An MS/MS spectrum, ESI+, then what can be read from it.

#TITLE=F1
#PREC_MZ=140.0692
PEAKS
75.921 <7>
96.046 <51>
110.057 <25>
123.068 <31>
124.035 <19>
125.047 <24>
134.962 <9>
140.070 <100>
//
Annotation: Ion C7H10NO2+, likely [M+H]+ of C7H9NO2; structure open. tR 40 s.

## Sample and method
MS platform: maXis
Study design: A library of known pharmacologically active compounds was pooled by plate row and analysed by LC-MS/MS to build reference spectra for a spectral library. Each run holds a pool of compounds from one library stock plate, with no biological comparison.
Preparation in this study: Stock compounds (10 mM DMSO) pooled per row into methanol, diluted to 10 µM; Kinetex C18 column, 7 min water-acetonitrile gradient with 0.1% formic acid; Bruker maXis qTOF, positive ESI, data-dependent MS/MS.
Extract: methanol
Dose: 10 µM
Run type: standard
Dataset: NIH Pharmacologically Active Library
Accession: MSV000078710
